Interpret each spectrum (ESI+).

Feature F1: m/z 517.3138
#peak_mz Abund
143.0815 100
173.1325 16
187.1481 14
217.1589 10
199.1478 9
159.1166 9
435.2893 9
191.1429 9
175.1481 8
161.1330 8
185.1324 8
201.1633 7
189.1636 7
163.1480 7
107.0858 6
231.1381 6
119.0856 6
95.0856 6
Ion C30H45O7+, likely [M+H]+ of C30H44O7; structure open. Much of the strong signal is not assigned to this ion. Observed at 285 s.

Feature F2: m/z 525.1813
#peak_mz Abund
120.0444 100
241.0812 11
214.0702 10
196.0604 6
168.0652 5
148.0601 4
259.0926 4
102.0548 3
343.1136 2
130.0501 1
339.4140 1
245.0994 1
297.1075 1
[M+H]+ of C22H28N4O11; best candidate, uncertain: Nc1ccc(C(=O)NC(CCC(=O)NC(CCC(=O)NC(CCC(=O)O)C(=O)O)C(=O)O)C(=O)O)cc1. Class: Carboxylic acids and derivatives. Estimated probability 0.69. Observed at 132 s.
Ranked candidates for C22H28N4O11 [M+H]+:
  Nc1ccc(C(=O)NC(CCC(=O)NC(CCC(=O)NC(CCC(=O)O)C(=O)O)C(=O)O)C(=O)O)cc1: 0.69
  not listed: 0.31

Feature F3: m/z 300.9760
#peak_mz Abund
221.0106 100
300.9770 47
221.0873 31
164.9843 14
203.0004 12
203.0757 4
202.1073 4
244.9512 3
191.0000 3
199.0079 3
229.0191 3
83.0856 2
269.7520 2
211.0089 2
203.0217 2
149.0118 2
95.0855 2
Mass differences fit HPO3 to 221.0106, H3PO4 to 203.0004. Formula: undetermined. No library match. Observed at 90 s.

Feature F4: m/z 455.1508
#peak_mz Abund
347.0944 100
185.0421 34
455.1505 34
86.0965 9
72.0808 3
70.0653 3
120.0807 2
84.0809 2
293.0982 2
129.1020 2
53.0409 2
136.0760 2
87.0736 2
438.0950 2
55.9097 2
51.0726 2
Ion C19H28NaO11+, likely [M+Na]+ of C19H28O11; structure open. This ion alone may not settle the call. Estimated probability 0.86. Observed at 188 s.

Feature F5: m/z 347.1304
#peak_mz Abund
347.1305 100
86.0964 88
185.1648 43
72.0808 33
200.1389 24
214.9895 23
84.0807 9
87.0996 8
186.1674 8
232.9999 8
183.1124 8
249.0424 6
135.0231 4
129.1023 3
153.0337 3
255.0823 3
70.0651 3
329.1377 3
Fragments with one fitting formula: 86.0964 C5H12N+, 84.0807 C5H10N+, 72.0808 C4H10N+. Possible markers: 86.0964 (leucine or isoleucine immonium). Formula: undetermined. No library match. Observed at 140 s.

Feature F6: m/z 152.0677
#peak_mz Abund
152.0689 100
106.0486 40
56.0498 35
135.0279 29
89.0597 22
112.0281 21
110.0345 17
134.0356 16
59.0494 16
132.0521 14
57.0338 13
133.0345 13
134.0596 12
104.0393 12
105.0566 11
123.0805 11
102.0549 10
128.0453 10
Tentative composition C6H11NNaO2+. This ion alone may not settle the call. Observed at 56 s.

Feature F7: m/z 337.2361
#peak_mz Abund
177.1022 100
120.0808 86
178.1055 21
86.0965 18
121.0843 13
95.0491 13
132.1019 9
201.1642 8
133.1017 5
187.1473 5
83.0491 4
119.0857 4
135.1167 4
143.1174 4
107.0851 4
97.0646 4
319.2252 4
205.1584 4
Fragments with one fitting formula: 132.1019 C6H14NO2+, 120.0808 C8H10N+, 95.0491 C6H7O+, 86.0965 C5H12N+. Possible markers: 120.0808 (phenylalanine immonium), 86.0965 (leucine or isoleucine immonium). Formula: undetermined. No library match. Observed at 209 s.

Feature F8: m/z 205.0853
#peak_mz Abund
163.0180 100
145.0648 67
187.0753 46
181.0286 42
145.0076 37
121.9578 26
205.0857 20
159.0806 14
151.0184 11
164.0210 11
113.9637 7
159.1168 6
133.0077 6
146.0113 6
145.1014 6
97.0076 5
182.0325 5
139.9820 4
Mass differences fit H2O to 187.0753, CH2O2 to 159.0806, C2H4O2 to 145.0648. Tentative composition C12H13O3+. Much of the strong signal is not assigned to this ion. Observed at 220 s.

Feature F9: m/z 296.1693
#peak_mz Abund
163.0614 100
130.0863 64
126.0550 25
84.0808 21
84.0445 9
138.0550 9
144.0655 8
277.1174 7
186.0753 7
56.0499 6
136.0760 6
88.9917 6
Fragments with one fitting formula: 138.0550 C7H8NO2+, 136.0760 C8H10NO+, 130.0863 C6H12NO2+, 126.0550 C6H8NO2+, 84.0808 C5H10N+, 84.0445 C4H6NO+, 56.0499 C3H6N+. Possible markers: 84.0808 (lysine or pipecolate immonium). Formula: undetermined. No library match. Observed at 42 s.

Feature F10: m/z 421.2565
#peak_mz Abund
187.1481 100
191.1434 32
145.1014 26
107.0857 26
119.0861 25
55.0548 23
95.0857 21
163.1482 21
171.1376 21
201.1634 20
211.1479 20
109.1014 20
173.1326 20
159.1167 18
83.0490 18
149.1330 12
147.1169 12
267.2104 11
Tentative composition C24H37O6+. Estimated probability 0.89. Observed at 282 s.

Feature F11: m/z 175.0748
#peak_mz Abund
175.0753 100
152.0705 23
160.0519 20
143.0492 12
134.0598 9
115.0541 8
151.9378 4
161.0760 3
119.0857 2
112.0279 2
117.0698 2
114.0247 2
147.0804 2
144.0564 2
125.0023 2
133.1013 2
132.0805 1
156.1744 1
Mass differences fit CH4O to 143.0492, C2H4O2 to 115.0541. Tentative composition C11H11O2+. Estimated probability 0.84. Observed at 276 s.
Ranked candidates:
  Dehydrozingerone, COc1cc(C=CC(C)=O)ccc1O as [M+H-H2O]+: 0.30
  4-Methoxy-1-naphthol, COc1ccc(O)c2ccccc12 as [M+H]+: 0.05
  4-methoxy-6-methylinden-1-one, COc1cc(C)cc2c1C=CC2=O as [M+H]+: 0.05
  not listed: 0.60

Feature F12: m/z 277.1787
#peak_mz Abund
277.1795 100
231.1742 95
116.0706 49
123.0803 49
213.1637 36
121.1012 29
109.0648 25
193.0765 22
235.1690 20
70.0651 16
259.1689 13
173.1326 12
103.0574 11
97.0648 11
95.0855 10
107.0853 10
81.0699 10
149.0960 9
Mass differences fit H2O to 259.1689, C2H2O to 235.1690, CH2O2 to 231.1742, CH2O2 + H2O to 213.1637. Fragments with one fitting formula: 173.1326 C13H17+, 123.0803 C8H11O+, 121.1012 C9H13+, 109.0648 C7H9O+, 107.0853 C8H11+, 97.0648 C6H9O+, 95.0855 C7H11+, 70.0651 C4H8N+. Possible markers: 70.0651 (proline immonium). Formula: undetermined. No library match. Observed at 266 s.

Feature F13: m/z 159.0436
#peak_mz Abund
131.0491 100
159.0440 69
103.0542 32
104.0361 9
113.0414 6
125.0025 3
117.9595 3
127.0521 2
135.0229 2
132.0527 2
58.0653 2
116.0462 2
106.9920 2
Mass differences fit CO to 131.0491. Composition C10H7O2+; not identified further. A better scan would help confirm this. Estimated probability 0.92. Observed at 197 s.
Ranked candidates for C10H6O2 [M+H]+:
  1,4-Naphthoquinone, O=C1C=CC(=O)c2ccccc21: 0.25
  1,2-Naphthoquinone, O=C1C=Cc2ccccc2C1=O: 0.11
  3-methylideneindene-1,2-dione, C=C1C(=O)C(=O)c2ccccc21: 0.04
  not listed: 0.60

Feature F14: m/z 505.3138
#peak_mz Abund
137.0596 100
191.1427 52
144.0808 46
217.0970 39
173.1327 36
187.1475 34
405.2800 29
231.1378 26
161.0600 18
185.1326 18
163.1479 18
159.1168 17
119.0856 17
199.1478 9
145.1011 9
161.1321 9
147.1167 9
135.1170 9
Tentative composition C29H45O7+. Estimated probability 0.64. Observed at 298 s.

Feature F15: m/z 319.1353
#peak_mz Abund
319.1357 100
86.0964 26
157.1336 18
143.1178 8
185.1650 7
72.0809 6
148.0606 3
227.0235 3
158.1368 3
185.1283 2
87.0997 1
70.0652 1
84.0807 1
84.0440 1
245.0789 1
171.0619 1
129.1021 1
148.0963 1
Fragments with one fitting formula: 86.0964 C5H12N+, 72.0809 C4H10N+. Possible markers: 86.0964 (leucine or isoleucine immonium). Formula: undetermined. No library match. Observed at 134 s.

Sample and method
Source: Mandrillus sphinx
Instrument: Q Exactive
Study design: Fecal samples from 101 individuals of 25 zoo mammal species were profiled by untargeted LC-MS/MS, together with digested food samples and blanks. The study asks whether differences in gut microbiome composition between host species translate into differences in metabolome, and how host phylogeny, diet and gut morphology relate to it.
This injection: method: LC-MS/MS, Q Exactive, DDA; extract: 50% methanol; material: feces
Dataset: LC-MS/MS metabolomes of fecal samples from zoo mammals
Tags: Feces
